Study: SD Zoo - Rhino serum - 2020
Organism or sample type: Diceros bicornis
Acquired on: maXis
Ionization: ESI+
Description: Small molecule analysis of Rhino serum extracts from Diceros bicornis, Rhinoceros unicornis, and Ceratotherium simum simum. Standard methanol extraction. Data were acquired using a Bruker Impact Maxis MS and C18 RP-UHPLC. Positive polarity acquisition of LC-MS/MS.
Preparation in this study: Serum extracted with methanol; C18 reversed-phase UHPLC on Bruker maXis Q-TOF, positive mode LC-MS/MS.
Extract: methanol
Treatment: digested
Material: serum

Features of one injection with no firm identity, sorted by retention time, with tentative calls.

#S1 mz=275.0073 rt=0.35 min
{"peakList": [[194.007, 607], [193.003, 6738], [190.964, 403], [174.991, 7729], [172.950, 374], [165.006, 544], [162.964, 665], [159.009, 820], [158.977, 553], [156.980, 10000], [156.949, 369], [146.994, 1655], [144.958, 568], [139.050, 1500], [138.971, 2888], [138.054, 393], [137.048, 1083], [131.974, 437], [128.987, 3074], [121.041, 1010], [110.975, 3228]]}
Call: Reads as metal adduct ion.

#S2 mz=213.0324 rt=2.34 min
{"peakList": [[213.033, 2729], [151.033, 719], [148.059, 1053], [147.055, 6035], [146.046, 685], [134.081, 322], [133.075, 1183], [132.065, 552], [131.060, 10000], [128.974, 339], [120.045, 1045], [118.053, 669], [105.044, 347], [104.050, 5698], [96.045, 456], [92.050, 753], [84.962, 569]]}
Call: Ion formula probably C8H9N2O3S+. The call may need more than this one scan.
Candidates for C8H8N2O3S [M+H]+, with the chance of each: 6-methyl-1H-benzimidazole-2-sulfonic acid, Cc1ccc2nc(S(=O)(=O)O)[nH]c2c1, p=0.13 | 4-methyl-1H-benzimidazole-2-sulfonic acid, Cc1cccc2[nH]c(S(=O)(=O)O)nc12, p=0.04 | none of these, p=0.83
Assigned peaks: 92.050 C6H6N+ (loss of C2H3NO3S) | 104.050 C7H6N+ (loss of CH3NO3S) | 120.045 C7H6NO+ (loss of CH3NO2S) | 131.060 C8H7N2+ (loss of H2O3S) | 133.075 C8H9N2+ (loss of SO3) | 147.055 C8H7N2O+ (loss of H2O2S) | 151.033 C7H7N2S+ (loss of CH2O3) | 213.033 precursor

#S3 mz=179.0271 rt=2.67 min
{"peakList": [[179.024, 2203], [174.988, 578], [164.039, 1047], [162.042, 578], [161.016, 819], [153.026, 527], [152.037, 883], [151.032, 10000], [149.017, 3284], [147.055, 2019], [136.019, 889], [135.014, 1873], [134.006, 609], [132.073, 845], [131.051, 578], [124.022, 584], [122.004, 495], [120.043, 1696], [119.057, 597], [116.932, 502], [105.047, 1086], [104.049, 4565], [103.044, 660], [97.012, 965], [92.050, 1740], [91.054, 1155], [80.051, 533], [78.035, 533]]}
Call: Ion formula probably C8H7N2OS+.
Assigned peaks: 91.054 C7H7+ (loss of CN2OS) | 92.050 C6H6N+ (loss of C2HNOS) | 97.012 C5H5S+ (loss of C3H2N2O) | 104.049 C7H6N+ (loss of CHNOS) | 124.022 C6H6NS+ (loss of C2HNO) | 134.006 C7H4NS+ (loss of CH3NO) | 135.014 C7H5NS+• | 147.055 C8H7N2O+ (loss of S) | 149.017 C7H5N2S+ (loss of CH2O) | 151.032 C7H7N2S+ (loss of CO) | 161.016 C8H5N2S+ (loss of H2O)

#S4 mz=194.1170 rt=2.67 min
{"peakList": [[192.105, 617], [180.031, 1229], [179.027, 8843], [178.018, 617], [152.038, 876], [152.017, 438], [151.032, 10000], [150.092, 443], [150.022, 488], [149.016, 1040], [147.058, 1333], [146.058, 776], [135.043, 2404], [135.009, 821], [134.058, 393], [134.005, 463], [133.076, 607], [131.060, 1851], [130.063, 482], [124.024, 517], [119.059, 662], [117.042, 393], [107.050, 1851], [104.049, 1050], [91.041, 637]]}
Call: Ion formula probably C11H16NO2+. Much of the strong signal is not assigned to this ion.

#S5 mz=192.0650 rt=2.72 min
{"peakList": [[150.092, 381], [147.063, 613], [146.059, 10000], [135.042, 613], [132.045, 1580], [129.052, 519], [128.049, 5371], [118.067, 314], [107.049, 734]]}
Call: [M+H]+ of C10H9NO3; best candidate, uncertain: (2-oxo-2,3-dihydro-1H-indol-3-yl)acetic acid, O=C(O)CC1C(O)=Nc2ccccc21. A better scan would help confirm this.
Candidates for C10H9NO3 [M+H]+, with the chance of each: (2-oxo-2,3-dihydro-1H-indol-3-yl)acetic acid, O=C(O)CC1C(O)=Nc2ccccc21, p=0.58 | 3-(2-hydroxyacetyl)-1,3-dihydroindol-2-one, O=C(CO)C1C(=O)Nc2ccccc21, p=0.08 | none of these, p=0.34
Assigned peaks: 107.049 C7H7O+ (loss of C3H3NO2) | 128.049 C9H6N+ (loss of CH2O2 + H2O) | 132.045 C8H6NO+ (loss of C2H4O2) | 146.059 C9H8NO+ (loss of CH2O2)

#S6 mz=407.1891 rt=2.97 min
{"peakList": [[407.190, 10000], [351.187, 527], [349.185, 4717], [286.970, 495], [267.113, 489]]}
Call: Ion formula probably C16H32NaO10+. A better scan would help confirm this.
Assigned peaks: 349.185 C16H29O8+ (loss of H3NaO2) | 407.190 precursor

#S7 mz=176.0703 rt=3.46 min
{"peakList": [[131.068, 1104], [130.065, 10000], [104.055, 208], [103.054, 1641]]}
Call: [M+H]+ of C10H9NO2, probably Indole-3-acetic acid, O=C(O)Cc1c[nH]c2ccccc12. Likely class: Indoles and derivatives.
Candidates for C10H9NO2 [M+H]+, with the chance of each: Indole-3-acetic acid, O=C(O)Cc1c[nH]c2ccccc12, p=0.71 | none of these, p=0.29
Assigned peaks: 103.054 C8H7+ (loss of C2H3NO2) | 130.065 C9H8N+ indolylmethyl (quinolinium)

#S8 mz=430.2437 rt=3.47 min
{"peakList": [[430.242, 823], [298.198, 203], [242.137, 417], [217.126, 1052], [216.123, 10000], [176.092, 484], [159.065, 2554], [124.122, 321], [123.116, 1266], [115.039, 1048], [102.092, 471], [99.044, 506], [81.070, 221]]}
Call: [M+H]+ of C21H35NO8, probably COC(=O)CCC(=O)OCCN1C(C)(C)CC(OC(=O)CCC(=O)OC)CC1(C)C. Likely class: Carboxylic acids and derivatives.
Candidates for C21H35NO8 [M+H]+, with the chance of each: COC(=O)CCC(=O)OCCN1C(C)(C)CC(OC(=O)CCC(=O)OC)CC1(C)C, p=0.78 | none of these, p=0.22
Assigned peaks: 99.044 C5H7O2+ | 115.039 C5H7O3+ (piece *C(=O)CCC(=O)OC) | 123.116 C9H15+ | 159.065 C7H11O4+ (piece *CCOC(=O)CCC(=O)OC) | 176.092 C7H14NO4+ | 216.123 C10H18NO4+ | 430.242 precursor

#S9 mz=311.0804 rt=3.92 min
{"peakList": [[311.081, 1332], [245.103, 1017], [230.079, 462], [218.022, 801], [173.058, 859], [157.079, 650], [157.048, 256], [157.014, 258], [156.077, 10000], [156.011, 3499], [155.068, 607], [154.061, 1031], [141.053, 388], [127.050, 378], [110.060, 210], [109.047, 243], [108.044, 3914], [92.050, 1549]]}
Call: [M+H]+ of C12H14N4O4S, probably Sulfadimethoxine, COc1cc(NS(=O)(=O)c2ccc(N)cc2)nc(OC)n1. Likely class: Benzene and substituted derivatives.
Candidates for C12H14N4O4S [M+H]+, with the chance of each: Sulfadimethoxine, COc1cc(NS(=O)(=O)c2ccc(N)cc2)nc(OC)n1, p=0.79 | sulphamoprine, COc1cc(OC)nc(NS(=O)(=O)c2ccc(N)cc2)n1, p=0.09 | Sulfadoxine, COc1ncnc(NS(=O)(=O)c2ccc(N)cc2)c1OC, p=0.05 | none of these, p=0.07
Assigned peaks: 92.050 C6H6N+ (piece *c1ccc(N)cc1) | 108.044 C6H6NO+ | 154.061 C6H8N3O2+ (piece *Nc1cc(OC)nc(OC)n1) | 156.011 C6H6NO2S+ (piece *S(=O)(=O)c1ccc(N)cc1) | 156.077 C6H10N3O2+ (piece *Nc1cc(OC)nc(OC)n1) | 218.022 C6H8N3O4S+ (piece *S(=O)(=O)Nc1cc(OC)nc(OC)n1) | 245.103 C12H13N4O2+ (loss of H2O2S) | 311.081 precursor

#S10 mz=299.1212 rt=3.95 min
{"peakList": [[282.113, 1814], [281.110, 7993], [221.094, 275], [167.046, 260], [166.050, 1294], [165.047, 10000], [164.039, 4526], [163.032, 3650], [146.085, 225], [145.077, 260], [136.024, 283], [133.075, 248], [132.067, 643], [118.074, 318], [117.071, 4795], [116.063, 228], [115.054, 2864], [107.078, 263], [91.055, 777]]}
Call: [M+H]+ of C17H18N2OS; best candidate, uncertain: Cc1ccc2nc(SCC(C)(O)c3ccccc3)[nH]c2c1. Likely class: Benzimidazoles.
Candidates for C17H18N2OS [M+H]+, with the chance of each: Cc1ccc2nc(SCC(C)(O)c3ccccc3)[nH]c2c1, p=0.64 | none of these, p=0.36
Assigned peaks: 91.055 C7H7+ | 115.054 C9H7+ (loss of C8H12N2OS) | 117.071 C9H9+ (loss of C8H10N2OS) | 163.032 C8H7N2S+ (loss of C9H12O) | 165.047 C8H9N2S+ (loss of C9H10O) | 281.110 C17H17N2S+ (loss of H2O)

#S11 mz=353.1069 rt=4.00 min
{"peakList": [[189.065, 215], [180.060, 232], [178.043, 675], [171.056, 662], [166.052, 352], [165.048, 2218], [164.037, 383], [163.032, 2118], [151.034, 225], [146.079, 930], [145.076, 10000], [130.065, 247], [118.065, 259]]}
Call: Ion formula probably C18H17N4O2S+.
Assigned peaks: 145.076 C9H9N2+ | 163.032 C8H7N2S+ (loss of C10H10N2O2) | 165.048 C8H9N2S+ (loss of C10H8N2O2) | 171.056 C10H7N2O+ (loss of C8H10N2OS) | 178.043 C8H8N3S+ (loss of C10H9NO2)

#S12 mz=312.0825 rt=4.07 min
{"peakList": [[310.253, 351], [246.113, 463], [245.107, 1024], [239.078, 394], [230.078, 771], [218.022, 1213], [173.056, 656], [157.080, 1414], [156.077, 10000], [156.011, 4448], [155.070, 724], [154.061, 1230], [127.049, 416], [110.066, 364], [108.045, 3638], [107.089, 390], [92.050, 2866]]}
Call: Fragments with one fitting formula: 173.056 C6H9N2O4+, 156.077 C6H10N3O2+, 155.070 C8H11O3+, 154.061 C6H8N3O2+, 108.045 C6H6NO+, 92.050 C6H6N+. Formula candidates: C13H18N3O2S2+ (score 0.12, explains 67%). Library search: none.

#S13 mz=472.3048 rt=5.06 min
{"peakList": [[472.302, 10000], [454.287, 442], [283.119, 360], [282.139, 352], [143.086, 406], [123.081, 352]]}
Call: Ion formula C26H43NNaO5+; adduct and structure open. Likely class: Steroids and steroid derivatives. This ion alone may not settle the call.
Assigned peaks: 123.081 C8H11O+ | 143.086 C11H11+ | 472.302 precursor

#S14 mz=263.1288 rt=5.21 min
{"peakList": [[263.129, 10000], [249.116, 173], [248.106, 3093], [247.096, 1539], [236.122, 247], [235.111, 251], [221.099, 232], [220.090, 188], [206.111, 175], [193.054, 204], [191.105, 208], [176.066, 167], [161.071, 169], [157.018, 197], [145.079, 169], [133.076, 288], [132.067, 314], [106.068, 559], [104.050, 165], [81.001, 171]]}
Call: Fragments with one fitting formula: 104.050 C7H6N+. Formula: undetermined. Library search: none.

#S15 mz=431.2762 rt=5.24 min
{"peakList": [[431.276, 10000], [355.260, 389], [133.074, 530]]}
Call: Ion formula probably C24H40NaO5+. A better scan would help confirm this.
